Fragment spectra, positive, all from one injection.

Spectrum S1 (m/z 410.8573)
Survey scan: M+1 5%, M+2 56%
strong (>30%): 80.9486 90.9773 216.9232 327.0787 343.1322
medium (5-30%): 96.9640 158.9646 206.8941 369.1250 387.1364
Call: Reads as salt cluster ion (C4H4O8Cl2Na7+). Confidence 0.89. Eluted at 24.3 min. CE 27.5.

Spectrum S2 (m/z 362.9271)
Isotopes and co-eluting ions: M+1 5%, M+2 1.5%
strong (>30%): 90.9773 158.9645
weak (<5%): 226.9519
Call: Reads as salt cluster ion (C5H5O10Na6+). Confidence 0.94. Eluted at 24.3 min. CE 27.5.

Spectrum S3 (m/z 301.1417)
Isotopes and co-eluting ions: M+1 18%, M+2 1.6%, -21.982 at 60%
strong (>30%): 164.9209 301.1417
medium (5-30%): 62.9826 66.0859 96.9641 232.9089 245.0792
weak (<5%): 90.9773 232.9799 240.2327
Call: Tentative composition C16H22NaO4+. Eluted at 24.3 min. CE 27.5.

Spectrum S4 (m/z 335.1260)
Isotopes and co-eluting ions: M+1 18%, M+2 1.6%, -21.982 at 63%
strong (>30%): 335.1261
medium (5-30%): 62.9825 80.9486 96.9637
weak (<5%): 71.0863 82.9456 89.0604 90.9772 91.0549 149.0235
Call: Composition C19H20NaO4+; not identified further. This ion alone may not settle the call. Eluted at 24.3 min. CE 27.5.

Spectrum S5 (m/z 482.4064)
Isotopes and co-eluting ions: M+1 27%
strong (>30%): 89.0604 133.0863
medium (5-30%): 71.0863 [C5H11+] 90.9773 96.9624 107.0709 [C4H11O3+] 135.0034 149.1177 [C7H17O3+] 177.1125 283.1758 [C12H27O7+ loss of C13H29N]
Call: Likely formula C25H52O7 ([M+NH4]+, ion C25H56NO7+). Likely class: Organooxygen compounds. Confidence 0.89. Eluted at 24.3 min. CE 27.5.
Ranked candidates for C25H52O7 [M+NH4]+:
  CCCCCCCCCCCCCOCCOCCOCCOCCOCCOCCO (24%)
  CCCCCCCCCCCC(C)OCCOCCOCCOCCOCCOCCO (in silico) (8%)
  none of these (68%)

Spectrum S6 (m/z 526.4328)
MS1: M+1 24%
strong (>30%): 89.0604 133.0863
medium (5-30%): 87.0447 [C4H7O2+] 96.9627 102.0920 107.0707 [C4H11O3+] 128.9539 149.1176 [C7H17O3+] 177.1126 327.2023 [C14H31O8+ loss of C13H29N]
Call: Likely formula C27H56O8 ([M+NH4]+, ion C27H60NO8+). Likely class: Organooxygen compounds. Confidence 0.88. Eluted at 24.3 min. CE 27.5.
Ranked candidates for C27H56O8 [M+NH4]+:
  CCCCCCCCCCCCCOCCOCCOCCOCCOCCOCCOCCO (23%)
  CC(C)CCCCCCCCCCOCCOCCOCCOCCOCCOCCOCCO (7%)
  CCCCCCCCCCCC(C)OCCOCCOCCOCCOCCOCCOCCO (in silico) (4%)
  none of these (66%)

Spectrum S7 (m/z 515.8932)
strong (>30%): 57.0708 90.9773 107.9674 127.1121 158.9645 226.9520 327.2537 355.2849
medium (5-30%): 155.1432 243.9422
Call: Reads as salt cluster ion (C6H6NO15Na8+). Confidence 0.73. Eluted at 24.3 min. CE 27.5.

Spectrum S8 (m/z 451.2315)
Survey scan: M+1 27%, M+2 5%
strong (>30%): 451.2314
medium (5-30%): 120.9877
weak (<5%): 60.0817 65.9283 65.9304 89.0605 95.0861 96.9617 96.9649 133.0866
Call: Composition C22H36NaO8+; not identified further. This ion alone may not settle the call. Eluted at 24.3 min. CE 27.5.

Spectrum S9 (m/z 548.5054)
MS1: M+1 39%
strong (>30%): 107.0497 [C7H7O+] 149.0601 [C9H9O2+]
medium (5-30%): 80.9487 90.9775 158.9644 163.1120 [C11H15O+] 167.0707 [C9H11O3+] 216.9233 218.9202 226.9521
Call: [M+NH4]+ of C35H62O3; probably Irganox 1076, CCCCCCCCCCCCCCCCCCOC(=O)CCc1cc(C(C)(C)C)c(O)c(C(C)(C)C)c1 or a near isomer. Likely class: Fatty Acyls. Confidence 0.82. Eluted at 24.3 min. CE 27.5.
Ranked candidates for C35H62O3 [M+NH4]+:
  Irganox 1076, CCCCCCCCCCCCCCCCCCOC(=O)CCc1cc(C(C)(C)C)c(O)c(C(C)(C)C)c1 (82%)
  none of these (18%)

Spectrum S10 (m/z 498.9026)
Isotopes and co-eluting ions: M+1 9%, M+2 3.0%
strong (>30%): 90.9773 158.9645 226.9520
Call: Reads as salt cluster ion (C7H3O10F6Na6+). Confidence 0.96. Eluted at 24.3 min. CE 27.5.

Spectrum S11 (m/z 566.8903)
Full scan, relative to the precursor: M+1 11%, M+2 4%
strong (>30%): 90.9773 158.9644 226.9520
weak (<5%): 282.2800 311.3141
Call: Reads as inorganic or metal-containing ion. Confidence 0.80. Eluted at 24.3 min. CE 27.5.

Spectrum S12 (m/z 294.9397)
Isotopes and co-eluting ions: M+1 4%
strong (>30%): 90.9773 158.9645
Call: Reads as inorganic or metal-containing ion. Confidence 0.80. Eluted at 24.3 min. CE 27.5.

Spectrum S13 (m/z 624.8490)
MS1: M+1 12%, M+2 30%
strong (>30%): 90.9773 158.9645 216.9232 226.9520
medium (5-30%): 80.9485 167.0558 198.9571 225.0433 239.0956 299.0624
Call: Reads as inorganic or metal-containing ion. Confidence 0.80. Eluted at 24.3 min. CE 27.5.

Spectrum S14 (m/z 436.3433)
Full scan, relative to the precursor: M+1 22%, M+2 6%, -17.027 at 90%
strong (>30%): 57.0707 [C4H9+] 71.0863 [C5H11+] 96.9224 96.9630 149.0236 [C8H5O3+] 164.9209 167.0345 [C8H7O4+] 232.9087
medium (5-30%): 191.0714 [C11H11O3+] 209.0816 [C11H13O4+]
Call: Likely formula C26H42O4 ([M+NH4]+, ion C26H46NO4+). Likely class: Benzene and substituted derivatives. A better scan would help confirm this. Confidence 0.90. Eluted at 24.3 min. CE 27.5.
Ranked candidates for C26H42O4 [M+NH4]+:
  3-O-pentadecyl 1-O-propyl benzene-1,3-dicarboxylate, CCCCCCCCCCCCCCCOC(=O)c1cccc(C(=O)OCCC)c1 (13%)
  CCCCCCCCCCCCCCCOC(=O)c1ccc(C(=O)OCCC)cc1 (in silico) (3%)
  none of these (84%)

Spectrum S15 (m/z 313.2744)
strong (>30%): 91.0549 [C7H7+] 149.0236
medium (5-30%): 57.0708 [C4H9+] 71.0864 [C5H11+] 191.0706 209.0811 313.2740 [precursor]
weak (<5%): 59.0500 [C3H7O+] 95.0861 [C7H11+] 109.1017
Call: A weak lead: MG 16:0, C19H38O4, [M+H-H2O]+. Confidence 0.56. The spectrum may be mixed. Eluted at 24.3 min. CE 27.5.

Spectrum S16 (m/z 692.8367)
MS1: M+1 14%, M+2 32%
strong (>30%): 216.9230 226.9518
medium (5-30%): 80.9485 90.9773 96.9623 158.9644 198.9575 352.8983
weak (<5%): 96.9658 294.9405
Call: Reads as inorganic or metal-containing ion. Confidence 0.80. Eluted at 24.3 min. CE 27.5.

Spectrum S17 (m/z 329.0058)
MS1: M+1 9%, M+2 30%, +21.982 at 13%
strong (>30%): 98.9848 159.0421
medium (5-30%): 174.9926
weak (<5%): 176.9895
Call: Tentative composition C9H19Cl3O4P+. What was isolated is the M+2 isotope of that ion. Eluted at 24.4 min. CE 27.5.

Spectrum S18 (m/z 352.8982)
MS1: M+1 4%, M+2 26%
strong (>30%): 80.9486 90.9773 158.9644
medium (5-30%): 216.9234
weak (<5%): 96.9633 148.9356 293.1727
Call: Reads as inorganic or metal-containing ion. Confidence 0.80. Eluted at 24.4 min. CE 27.5.

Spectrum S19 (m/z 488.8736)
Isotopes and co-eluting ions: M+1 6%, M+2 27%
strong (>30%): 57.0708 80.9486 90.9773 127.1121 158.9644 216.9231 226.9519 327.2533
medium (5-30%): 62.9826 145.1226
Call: Reads as inorganic or metal-containing ion. Confidence 0.80. Eluted at 24.4 min. CE 27.5.

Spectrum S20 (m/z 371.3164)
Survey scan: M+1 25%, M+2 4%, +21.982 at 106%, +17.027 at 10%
strong (>30%): 71.0864 [C5H11+] 101.0603 [C5H9O2+] 111.0445 [C6H7O2+] 129.0550 [C6H9O3+] 147.0655 [C6H11O4+] 171.1019 [C9H15O3+] 268.2638
medium (5-30%): 57.0708 [C4H9+] 65.9638 91.0580
Call: Tentatively Di(2-ethylhexyl) adipate, CCCCC(CC)COC(=O)CCCCC(=O)OCC(CC)CCCC (C22H42O4, [M+H]+). Likely class: Fatty Acyls. Confidence 0.68. Eluted at 24.4 min. CE 27.5.
Ranked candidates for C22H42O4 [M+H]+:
  Di(2-ethylhexyl) adipate, CCCCC(CC)COC(=O)CCCCC(=O)OCC(CC)CCCC (68%)
  Dioctyl adipate, CCCCCCCCOC(=O)CCCCC(=O)OCCCCCCCC (8%)
  none of these (24%)

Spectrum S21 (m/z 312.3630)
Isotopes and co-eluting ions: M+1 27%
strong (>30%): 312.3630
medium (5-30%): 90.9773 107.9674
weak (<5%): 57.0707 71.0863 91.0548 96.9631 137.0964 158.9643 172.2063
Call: Small ions: 172.2063 C11H26N+, 91.0548 C7H7+. Possible markers: 91.0548 (benzyl or tropylium). Eluted at 24.4 min. CE 27.5.

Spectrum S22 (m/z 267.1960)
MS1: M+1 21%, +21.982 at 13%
strong (>30%): 98.9848 159.0421 249.1855 [C16H25O2+ loss of H2O]
medium (5-30%): 95.0861 [C7H11+ loss of C9H16O3] 133.1015 [C10H13+ loss of C6H14O3] 147.1171 [C11H15+ loss of C5H12O3] 163.1486 [C12H19+ loss of C4H8O3] 189.1641 [C14H21+ loss of C2H6O3] 203.1800 [C15H23+ loss of CH2O2 + H2O] 231.1749 [C16H23O+ loss of 2 H2O]
Call: Composition C16H27O3+; not identified further. Confidence 0.96. Eluted at 24.4 min. CE 27.5.

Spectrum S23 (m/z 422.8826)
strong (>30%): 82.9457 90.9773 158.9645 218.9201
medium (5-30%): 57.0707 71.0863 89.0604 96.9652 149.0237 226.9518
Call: Reads as inorganic or metal-containing ion. Confidence 0.80. The spectrum may be mixed. Eluted at 24.4 min. CE 27.5.

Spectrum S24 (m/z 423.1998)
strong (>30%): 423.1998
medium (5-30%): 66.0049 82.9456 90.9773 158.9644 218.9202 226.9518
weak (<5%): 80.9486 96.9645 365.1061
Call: Composition C20H32NaO8+; not identified further. This ion alone may not settle the call. The spectrum may be mixed. Eluted at 24.4 min. CE 27.5.

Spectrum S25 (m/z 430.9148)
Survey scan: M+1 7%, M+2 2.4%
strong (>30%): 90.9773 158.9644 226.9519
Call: Reads as salt cluster ion (C6H6O12Na7+). Confidence 0.84. Eluted at 24.4 min. CE 27.5.

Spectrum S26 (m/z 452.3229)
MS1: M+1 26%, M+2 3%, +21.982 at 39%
strong (>30%): 89.0604 [C4H9O2+] 133.0863 [C6H13O3+] 145.1227 [C8H17O2+] 155.0706 [C8H11O3+] 163.1332 [C8H19O3+]
medium (5-30%): 101.0967 [C6H13O+] 107.0708 [C4H11O3+] 217.1078 [C10H17O5+] 239.1490 [C10H23O6+] 317.1967
Call: Likely Bis[2-(2-butoxyethoxy)ethyl] hexandioate, CCCCOCCOCCOC(=O)CCCCC(=O)OCCOCCOCCCC (C22H42O8, [M+NH4]+). Confidence 0.72. Eluted at 24.4 min. CE 27.5.
Ranked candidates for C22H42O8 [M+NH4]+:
  Bis[2-(2-butoxyethoxy)ethyl] hexandioate, CCCCOCCOCCOC(=O)CCCCC(=O)OCCOCCOCCCC (72%)
  none of these (28%)

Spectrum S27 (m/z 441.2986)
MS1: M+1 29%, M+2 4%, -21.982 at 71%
strong (>30%): 441.2986 [precursor]
medium (5-30%): 96.9643 120.9876 315.1576 [C17H24NaO4+ loss of C9H18]
weak (<5%): 69.0707 [C5H9+] 83.0863 [C6H11+] 89.0603 119.0859 [C9H11+] 171.0057 373.1603
Call: Tentatively Diisononyl phthalate, CC(C)CCCCCCOC(=O)c1ccccc1C(=O)OCCCCCCC(C)C or a related isomer (C26H42O4, [M+Na]+). Confidence 0.62. Eluted at 24.4 min. CE 27.5.
Ranked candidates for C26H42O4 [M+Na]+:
  Diisononyl phthalate, CC(C)CCCCCCOC(=O)c1ccccc1C(=O)OCCCCCCC(C)C (62%)
  none of these (38%)

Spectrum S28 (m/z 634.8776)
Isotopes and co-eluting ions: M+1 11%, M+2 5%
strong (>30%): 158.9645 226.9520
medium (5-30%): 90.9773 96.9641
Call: Reads as inorganic or metal-containing ion. Confidence 0.80. Eluted at 24.4 min. CE 27.5.

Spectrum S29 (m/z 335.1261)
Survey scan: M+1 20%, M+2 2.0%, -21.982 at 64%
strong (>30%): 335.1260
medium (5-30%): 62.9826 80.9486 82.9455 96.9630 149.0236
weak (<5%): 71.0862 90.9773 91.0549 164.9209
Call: Composition C19H20NaO4+; not identified further. This ion alone may not settle the call. Eluted at 24.5 min. CE 27.5.

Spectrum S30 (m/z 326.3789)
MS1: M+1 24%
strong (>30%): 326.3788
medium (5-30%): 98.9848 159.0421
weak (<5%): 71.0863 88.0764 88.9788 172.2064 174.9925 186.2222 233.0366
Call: Tentative composition C22H48N+. Eluted at 24.5 min. CE 27.5.

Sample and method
Organism or sample type: Homo sapiens
Mass spectrometer: Thermo Q Exactive Orbitrap
Extract: acetonitrile phase (polar lipids)
Clinical group: healthy
Material: adipose tissue
Sample: extraction phase: ACN; sample source: Gluteal WAT; chromatography: Reversed phase; Thermo Accucore C18 (150 x 2.1mm,2.6um)
Data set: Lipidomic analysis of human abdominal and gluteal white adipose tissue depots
